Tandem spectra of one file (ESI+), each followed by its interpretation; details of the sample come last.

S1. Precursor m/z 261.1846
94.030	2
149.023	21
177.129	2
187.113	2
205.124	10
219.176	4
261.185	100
Best ion formula, uncertain: C17H25O2+. The call may need more than this one scan. Observed at 0.0 min.

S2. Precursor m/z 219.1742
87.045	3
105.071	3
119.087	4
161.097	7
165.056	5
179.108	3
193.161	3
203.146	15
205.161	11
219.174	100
Best ion formula, uncertain: C15H23O+. Observed at 0.1 min.

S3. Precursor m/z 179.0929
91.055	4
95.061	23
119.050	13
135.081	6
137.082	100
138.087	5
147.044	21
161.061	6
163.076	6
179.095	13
Best ion formula, uncertain: C8H11N4O+. This scan alone may not settle the call. Observed at 0.1 min.
Annotated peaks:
  95.061 = C5H7N2+ loss of C3H4N2O
  137.082 = C6H9N4+ loss of C2H2O
  179.095 = C8H11N4O+ (precursor)

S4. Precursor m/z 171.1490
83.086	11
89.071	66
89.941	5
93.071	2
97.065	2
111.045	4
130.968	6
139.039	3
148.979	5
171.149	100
Likely formula C9H18N2O ([M+H]+, ion C9H19N2O+). Observed at 0.1 min.
Annotated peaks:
  83.086 = C6H11+ loss of C3H8N2O
  89.071 = C3H9N2O+ loss of C6H10
  171.149 = C9H19N2O+ (precursor)
Possible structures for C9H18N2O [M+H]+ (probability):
  3-Cyclohexyl-1,1-dimethylurea, CN(C)C(=O)NC1CCCCC1: 25%
  1-Cyclohexyl-3-ethylurea, CCNC(=O)NC1CCCCC1: 5%
  something else: 70%

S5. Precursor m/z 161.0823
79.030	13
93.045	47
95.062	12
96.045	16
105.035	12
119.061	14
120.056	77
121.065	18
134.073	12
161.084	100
Precursor loses HCN to 134.073. Small ions: 120.056 C6H6N3+, 119.061 C7H7N2+, 96.045 C5H6NO+, 93.045 C5H5N2+, 79.030 C4H3N2+. Ranked ion formulas (unconfirmed): C8H9N4+ 0.26. Observed at 0.1 min.

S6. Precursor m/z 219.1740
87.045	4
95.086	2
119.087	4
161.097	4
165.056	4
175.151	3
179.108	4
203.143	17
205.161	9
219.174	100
The ion is C15H23O+. Observed at 0.2 min.

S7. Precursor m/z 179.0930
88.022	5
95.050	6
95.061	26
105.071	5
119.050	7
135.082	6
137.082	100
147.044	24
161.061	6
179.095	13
Best ion formula, uncertain: C8H11N4O+. This scan alone may not settle the call. Observed at 0.2 min.
Annotated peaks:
  95.061 = C5H7N2+ loss of C3H4N2O
  137.082 = C6H9N4+ loss of C2H2O
  147.044 = C7H5N3O+•
  179.095 = C8H11N4O+ (precursor)

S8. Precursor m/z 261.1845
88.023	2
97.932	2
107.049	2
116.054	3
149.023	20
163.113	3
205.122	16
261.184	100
Best ion formula, uncertain: C17H25O2+. This scan alone may not settle the call. Observed at 0.2 min.

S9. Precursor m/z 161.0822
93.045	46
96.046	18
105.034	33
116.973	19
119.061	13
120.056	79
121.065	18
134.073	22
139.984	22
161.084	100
Precursor loses HCN to 134.073. Small ions: 121.065 C8H9O+, 120.056 C6H6N3+, 93.045 C5H5N2+. Observed at 0.2 min.

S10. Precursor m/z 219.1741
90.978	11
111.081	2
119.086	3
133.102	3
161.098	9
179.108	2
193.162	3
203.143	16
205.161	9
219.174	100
Best ion formula, uncertain: C15H23O+. Observed at 0.2 min.

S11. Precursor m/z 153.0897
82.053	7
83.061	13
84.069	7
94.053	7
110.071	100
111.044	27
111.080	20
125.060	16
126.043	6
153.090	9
Likely formula C9H12O2 ([M+H]+, ion C9H13O2+). Observed at 0.3 min.

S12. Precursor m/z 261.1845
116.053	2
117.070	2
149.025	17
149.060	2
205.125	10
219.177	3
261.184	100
Best ion formula, uncertain: C17H25O2+. This scan alone may not settle the call. Observed at 0.3 min.

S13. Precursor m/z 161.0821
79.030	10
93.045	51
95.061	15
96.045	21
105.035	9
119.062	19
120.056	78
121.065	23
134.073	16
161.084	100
Small ions: 120.056 C6H6N3+, 96.045 C5H6NO+, 95.061 C5H7N2+, 93.045 C5H5N2+. Ranked ion formulas (unconfirmed): C8H9N4+ 0.19. Observed at 0.3 min.

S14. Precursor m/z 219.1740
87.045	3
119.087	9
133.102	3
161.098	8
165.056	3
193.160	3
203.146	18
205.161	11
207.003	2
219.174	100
Best ion formula, uncertain: C15H23O+. Observed at 0.3 min.

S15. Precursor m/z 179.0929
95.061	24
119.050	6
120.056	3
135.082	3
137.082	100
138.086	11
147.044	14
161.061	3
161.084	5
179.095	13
Best ion formula, uncertain: C8H11N4O+. This scan alone may not settle the call. Observed at 0.3 min.
Annotated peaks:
  95.061 = C5H7N2+ loss of C3H4N2O
  137.082 = C6H9N4+ loss of C2H2O
  147.044 = C7H5N3O+•
  179.095 = C8H11N4O+ (precursor)

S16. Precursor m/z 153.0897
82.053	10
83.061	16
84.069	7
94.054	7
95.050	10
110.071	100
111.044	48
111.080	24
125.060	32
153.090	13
Precursor loses C2H4 to 125.060, C2H2O to 111.080. Small ions: 125.060 C7H9O2+, 111.044 C6H7O2+, 110.071 C5H8N3+, 95.050 C6H7O+, 83.061 C4H7N2+. Observed at 0.4 min.

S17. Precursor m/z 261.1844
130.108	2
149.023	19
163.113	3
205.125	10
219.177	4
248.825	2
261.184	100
Best ion formula, uncertain: C17H25O2+. This scan alone may not settle the call. Observed at 0.4 min.

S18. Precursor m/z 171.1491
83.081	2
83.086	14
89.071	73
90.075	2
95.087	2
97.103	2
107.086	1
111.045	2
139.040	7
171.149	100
Likely formula C9H18N2O ([M+H]+, ion C9H19N2O+). Observed at 0.4 min.
Annotated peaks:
  83.086 = C6H11+ loss of C3H8N2O
  89.071 = C3H9N2O+ loss of C6H10
  171.149 = C9H19N2O+ (precursor)
Possible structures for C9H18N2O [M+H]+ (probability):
  3-Cyclohexyl-1,1-dimethylurea, CN(C)C(=O)NC1CCCCC1: 25%
  1-Cyclohexyl-3-ethylurea, CCNC(=O)NC1CCCCC1: 5%
  something else: 70%

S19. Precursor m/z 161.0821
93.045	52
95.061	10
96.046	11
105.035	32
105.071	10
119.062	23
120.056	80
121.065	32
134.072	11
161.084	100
Precursor loses HCN to 134.072. Small ions: 121.065 C8H9O+, 120.056 C6H6N3+, 93.045 C5H5N2+. Observed at 0.4 min.

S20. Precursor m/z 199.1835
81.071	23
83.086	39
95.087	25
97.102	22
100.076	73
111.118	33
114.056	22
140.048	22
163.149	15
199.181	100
Unknown. Observed at 0.4 min.

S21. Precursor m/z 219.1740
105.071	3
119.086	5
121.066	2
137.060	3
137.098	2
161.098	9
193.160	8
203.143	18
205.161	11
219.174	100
Best ion formula, uncertain: C15H23O+. Observed at 0.4 min.

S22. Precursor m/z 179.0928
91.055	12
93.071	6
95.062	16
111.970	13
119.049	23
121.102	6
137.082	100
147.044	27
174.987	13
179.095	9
Best ion formula, uncertain: C8H11N4O+. This scan alone may not settle the call. Observed at 0.4 min.

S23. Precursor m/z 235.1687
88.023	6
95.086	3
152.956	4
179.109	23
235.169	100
Best ion formula, uncertain: C15H23O2+. Observed at 0.4 min.

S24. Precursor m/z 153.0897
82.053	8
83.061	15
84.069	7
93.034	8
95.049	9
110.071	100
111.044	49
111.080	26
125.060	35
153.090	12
Precursor loses C2H4 to 125.060, C2H2O to 111.080. Small ions: 125.060 C7H9O2+, 111.044 C6H7O2+, 110.071 C5H8N3+, 95.049 C6H7O+, 93.034 C6H5O+, 83.061 C4H7N2+. Observed at 0.5 min.

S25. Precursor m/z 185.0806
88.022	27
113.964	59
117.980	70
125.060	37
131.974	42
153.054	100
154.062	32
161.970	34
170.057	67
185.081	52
Likely formula C9H12O4 ([M+H]+, ion C9H13O4+). Observed at 0.5 min.

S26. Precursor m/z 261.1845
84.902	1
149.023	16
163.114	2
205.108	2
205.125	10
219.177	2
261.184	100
Best ion formula, uncertain: C17H25O2+. The call may need more than this one scan. Observed at 0.5 min.

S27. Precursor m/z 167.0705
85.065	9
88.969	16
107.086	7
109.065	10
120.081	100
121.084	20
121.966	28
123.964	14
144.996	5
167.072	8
Small ions: 109.065 C7H9O+, 107.086 C8H11+, 85.065 C5H9O+. Observed at 0.5 min.

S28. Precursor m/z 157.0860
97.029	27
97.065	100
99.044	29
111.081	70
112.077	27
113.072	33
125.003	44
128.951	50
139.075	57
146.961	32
Likely formula C8H12O3 ([M+H]+, ion C8H13O3+). Observed at 0.5 min.

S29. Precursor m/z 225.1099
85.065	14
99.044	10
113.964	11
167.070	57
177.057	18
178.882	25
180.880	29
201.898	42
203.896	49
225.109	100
Best ion formula, uncertain: C10H18NaO4+. This scan alone may not settle the call. Observed at 0.6 min.

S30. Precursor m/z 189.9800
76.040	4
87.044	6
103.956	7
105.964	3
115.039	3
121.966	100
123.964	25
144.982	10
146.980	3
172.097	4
Likely inorganic or metal-containing ion. Observed at 0.6 min.

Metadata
Instrument: Orbitrap (Q-Exactive)
Study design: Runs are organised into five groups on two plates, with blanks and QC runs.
Run type: blank
